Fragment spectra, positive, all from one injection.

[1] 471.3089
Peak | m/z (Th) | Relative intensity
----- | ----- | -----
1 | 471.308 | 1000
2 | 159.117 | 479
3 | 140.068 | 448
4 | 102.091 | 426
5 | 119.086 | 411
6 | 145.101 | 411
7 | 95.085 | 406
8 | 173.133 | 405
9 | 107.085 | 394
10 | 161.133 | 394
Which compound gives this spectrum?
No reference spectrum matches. Formula: undetermined. Fragments with one fitting formula: 173.133 C13H17+, 161.133 C12H17+, 159.117 C12H15+, 145.101 C11H13+, 119.086 C9H11+, 107.085 C8H11+, 95.085 C7H11+. It comes off at 231 s.

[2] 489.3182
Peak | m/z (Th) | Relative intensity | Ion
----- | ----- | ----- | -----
1 | 173.133 | 1000 | C13H17+
2 | 175.148 | 742 | C13H19+
3 | 161.132 | 728 | C12H17+
4 | 145.101 | 683 | C11H13+
5 | 95.086 | 679 | C7H11+
6 | 159.117 | 667 | C12H15+
7 | 489.323 | 625 | C29H45O6+ (precursor)
8 | 133.101 | 561 | C10H13+
9 | 147.117 | 527 | C11H15+
10 | 81.070 | 521 | C6H9+
Annotation?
Likely formula C29H44O6 ([M+H]+, ion C29H45O6+). It comes off at 221 s.
Structure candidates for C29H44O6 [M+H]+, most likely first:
CC1(C)CCC2(C(=O)O)CCC3=C(CCC4C3(C)CCC3C4(C)CC(O)C(O)C3(C)C(=O)O)C2C1 0.28
other 0.72

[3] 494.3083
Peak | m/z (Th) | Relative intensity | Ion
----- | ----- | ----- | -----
1 | 312.195 | 1000 | C17H28O5+•
2 | 376.212 | 566 | C21H30NO5+
3 | 330.205 | 461 | C20H28NO3+
4 | 151.112 | 308 | C10H15O+
5 | 95.086 | 288 | C7H11+
6 | 182.081 | 278 | C9H12NO3+
7 | 81.070 | 272 | C6H9+
8 | 287.163 | 249 | C18H23O3+
9 | 134.060 | 233 | C8H8NO+
10 | 304.190 | 226 | C18H26NO3+
What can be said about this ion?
Likely formula C27H43NO7 ([M+H]+, ion C27H44NO7+). It comes off at 220 s.

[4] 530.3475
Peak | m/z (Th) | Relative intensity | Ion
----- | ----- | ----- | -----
1 | 530.348 | 1000 | C28H52NO6S+ (precursor)
2 | 156.077 | 69 | 
3 | 62.061 | 42 | C2H8NO+
4 | 95.086 | 40 | C7H11+
5 | 512.340 | 40 | C28H50NO5S+
6 | 482.328 | 35 | C27H48NO4S+
7 | 513.345 | 34 | C28H51NO5S+•
8 | 107.085 | 34 | C8H11+
9 | 110.071 | 18 | 
10 | 119.086 | 18 | C9H11+
Annotation?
Tentative composition C28H52NO6S+. A better scan would help confirm this. It comes off at 229 s.

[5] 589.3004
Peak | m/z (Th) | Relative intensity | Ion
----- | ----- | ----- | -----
1 | 464.218 | 1000 | C26H30N3O5+
2 | 465.224 | 720 | C26H31N3O5+•
3 | 346.191 | 432 | C22H24N3O+
4 | 348.207 | 383 | C22H26N3O+
5 | 589.302 | 315 | C33H41N4O6+ (precursor)
6 | 122.027 | 288 | 
7 | 406.212 | 253 | C24H28N3O3+
8 | 333.183 | 197 | 
9 | 392.196 | 164 | C23H26N3O3+
10 | 466.230 | 164 | C26H32N3O5+
What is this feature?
Likely formula C33H40N4O6 ([M+H]+, ion C33H41N4O6+). Class: Tetrapyrroles and derivatives. It comes off at 225 s.
Structure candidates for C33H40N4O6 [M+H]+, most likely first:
CC=C1C(=CC2=NC(=Cc3[nH]c(CC4NC(=O)C(CC)=C4C)c(C)c3CCC(=O)O)C(CCC(=O)O)=C2C)NC(=O)C1C (in silico) 0.10
other 0.90

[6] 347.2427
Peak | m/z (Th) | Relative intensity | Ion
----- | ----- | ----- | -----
1 | 293.210 | 1000 | C18H29O3+
2 | 275.200 | 723 | C18H27O2+
3 | 95.085 | 272 | C7H11+
4 | 81.070 | 269 | C6H9+
5 | 121.101 | 233 | C9H13+
6 | 294.214 | 217 | 
7 | 133.101 | 175 | C10H13+
8 | 93.070 | 175 | C7H9+
9 | 109.101 | 170 | C8H13+
10 | 67.055 | 156 | C5H7+
What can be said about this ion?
Likely formula C18H34O6 ([M+H]+, ion C18H35O6+). Class: Fatty Acyls. It comes off at 224 s.
Structure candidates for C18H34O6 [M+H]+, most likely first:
Phloionic acid, O=C(O)CCCCCCCC(O)C(O)CCCCCCCC(=O)O 0.30
other 0.70

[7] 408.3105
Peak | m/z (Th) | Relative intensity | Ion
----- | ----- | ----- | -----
1 | 355.263 | 1000 | C24H35O2+
2 | 356.266 | 300 | 
3 | 373.274 | 281 | C24H37O3+
4 | 213.164 | 96 | C16H21+
5 | 374.277 | 85 | 
6 | 159.117 | 66 | C12H15+
7 | 337.252 | 56 | C24H33O+
8 | 199.148 | 54 | C15H19+
9 | 145.101 | 53 | C11H13+
10 | 107.085 | 45 | C8H11+
Identity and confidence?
[M+NH4]+ of C24H38O4; a weak lead is 7alpha-hydroxy-3-oxo-5beta-cholan-24-oate, CC(CCC(=O)O)C1CCC2C3C(O)CC4CC(=O)CCC4(C)C3CCC12C or something close to it. Class: Steroids and steroid derivatives. It comes off at 225 s.
Structure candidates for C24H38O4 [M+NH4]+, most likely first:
Apocholic acid, CC(CCC(=O)O)C1CCC2=C3CCC4CC(O)CCC4(C)C3CC(O)C21C 0.30
7alpha-hydroxy-3-oxo-5beta-cholan-24-oate, CC(CCC(=O)O)C1CCC2C3C(O)CC4CC(=O)CCC4(C)C3CCC12C 0.12
other 0.58

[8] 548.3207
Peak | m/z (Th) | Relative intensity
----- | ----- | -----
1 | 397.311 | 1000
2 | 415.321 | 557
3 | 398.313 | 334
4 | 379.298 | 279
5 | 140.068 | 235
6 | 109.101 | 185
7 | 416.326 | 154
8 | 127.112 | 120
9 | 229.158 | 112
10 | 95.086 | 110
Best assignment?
Tentative composition C27H50NO8S+. It comes off at 223 s.

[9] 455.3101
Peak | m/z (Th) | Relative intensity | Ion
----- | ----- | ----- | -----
1 | 413.266 | 1000 | C24H38NaO4+
2 | 414.270 | 423 | 
3 | 131.070 | 190 | C6H11O3+
4 | 59.050 | 138 | C3H7O+
5 | 159.117 | 65 | C12H15+
6 | 145.101 | 63 | C11H13+
7 | 173.133 | 55 | C13H17+
8 | 133.101 | 55 | C10H13+
9 | 107.086 | 53 | C8H11+
10 | 95.086 | 53 | C7H11+
Identity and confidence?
Tentative composition C27H44NaO4+. A better scan would help confirm this. It comes off at 224 s.

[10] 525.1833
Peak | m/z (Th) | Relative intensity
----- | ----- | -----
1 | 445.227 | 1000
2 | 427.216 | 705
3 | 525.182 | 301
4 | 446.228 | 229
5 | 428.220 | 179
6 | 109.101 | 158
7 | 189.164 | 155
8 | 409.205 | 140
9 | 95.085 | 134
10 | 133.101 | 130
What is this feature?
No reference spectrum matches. Formula: undetermined. Precursor loses SO3 to 445.227. Fragments with one fitting formula: 133.101 C10H13+, 109.101 C8H13+, 95.085 C7H11+. It comes off at 221 s.

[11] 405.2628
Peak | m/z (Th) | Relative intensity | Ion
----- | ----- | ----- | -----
1 | 387.253 | 1000 | C24H35O4+
2 | 351.232 | 802 | C24H31O2+
3 | 369.242 | 601 | C24H33O3+
4 | 388.256 | 314 | 
5 | 333.221 | 304 | C24H29O+
6 | 352.235 | 260 | 
7 | 323.237 | 249 | C23H31O+
8 | 305.225 | 227 | C23H29+
9 | 104.071 | 214 | 
10 | 370.245 | 190 | 
Annotation?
Likely formula C24H36O5 ([M+H]+, ion C24H37O5+). Class: Steroids and steroid derivatives. It comes off at 228 s.
Structure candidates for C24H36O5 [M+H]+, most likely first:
7beta-hydroxy-3,12-dioxo-5beta-cholan-24-oate, CC(CCC(=O)O)C1CCC2C3C(O)CC4CC(=O)CCC4(C)C3CC(=O)C12C 0.19
3alpha-Hydroxy-1,7-dioxo-5beta-cholan-24-oic Acid, CC(CCC(=O)O)C1CCC2C3C(=O)CC4CC(O)CC(=O)C4(C)C3CCC12C 0.05
6,7-diketolithocholic acid, CC(CCC(=O)O)C1CCC2C3C(=O)C(=O)C4CC(O)CCC4(C)C3CCC12C 0.05
2beta,3beta-Dihydroxy-6-oxo-5alpha-chol-7-en-24-oic acid, CC(CCC(=O)O)C1CCC2C3=CC(=O)C4CC(O)C(O)CC4(C)C3CCC21C 0.03
other 0.68

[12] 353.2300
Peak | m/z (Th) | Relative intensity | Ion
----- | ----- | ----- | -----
1 | 335.236 | 1000 | 
2 | 211.148 | 443 | 
3 | 81.070 | 348 | C6H9+
4 | 157.101 | 343 | C12H13+
5 | 107.086 | 323 | C8H11+
6 | 336.240 | 319 | 
7 | 145.101 | 313 | C11H13+
8 | 119.086 | 288 | C9H11+
9 | 225.164 | 285 | C17H21+
10 | 271.169 | 275 | C18H23O2+
Which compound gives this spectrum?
Tentative composition C20H33O5+. A better scan would help confirm this. It comes off at 220 s.
Structure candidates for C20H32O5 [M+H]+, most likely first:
Prostaglandin E2, CCCCCC(O)C=CC1C(O)CC(=O)C1CC=CCCCC(=O)O 0.12
Thromboxane A2, CCCCCC(O)C=CC1OC2CC(O2)C1CC=CCCCC(=O)O 0.04
other 0.84

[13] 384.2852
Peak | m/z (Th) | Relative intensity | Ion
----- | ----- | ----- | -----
1 | 74.072 | 1000 | 
2 | 384.285 | 538 | C20H38N3O4+ (precursor)
3 | 293.210 | 255 | C18H29O3+
4 | 144.081 | 99 | C10H10N+
5 | 107.086 | 83 | C8H11+
6 | 81.070 | 73 | C6H9+
7 | 311.221 | 70 | C18H31O4+
8 | 95.085 | 65 | C7H11+
9 | 121.101 | 64 | C9H13+
10 | 72.081 | 58 | C4H10N+
Identity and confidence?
Tentative composition C20H38N3O4+. It comes off at 220 s.

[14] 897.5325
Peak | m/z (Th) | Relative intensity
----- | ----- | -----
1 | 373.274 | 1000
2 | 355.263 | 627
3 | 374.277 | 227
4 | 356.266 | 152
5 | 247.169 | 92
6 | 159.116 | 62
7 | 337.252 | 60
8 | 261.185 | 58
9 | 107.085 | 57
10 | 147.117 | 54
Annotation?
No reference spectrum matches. Formula: undetermined. Fragments with one fitting formula: 159.116 C12H15+, 147.117 C11H15+, 107.085 C8H11+. It comes off at 229 s.

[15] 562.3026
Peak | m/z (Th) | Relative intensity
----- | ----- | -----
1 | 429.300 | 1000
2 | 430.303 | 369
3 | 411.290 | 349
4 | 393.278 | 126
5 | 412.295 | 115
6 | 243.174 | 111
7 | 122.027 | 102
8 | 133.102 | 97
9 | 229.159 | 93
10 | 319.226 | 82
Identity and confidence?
Likely formula C27H44O9S ([M+NH4]+, ion C27H48NO9S+). It comes off at 223 s.

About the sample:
Sample origin: Mus musculus
Acquired on: Q Exactive
Study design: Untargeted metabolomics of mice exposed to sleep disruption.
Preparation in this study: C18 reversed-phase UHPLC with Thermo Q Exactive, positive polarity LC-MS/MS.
Treatment: sleep disruption (group not specified)
Strain: C57BL/6N
Method: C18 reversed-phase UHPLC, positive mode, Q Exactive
Dataset: ONR MouseStudy
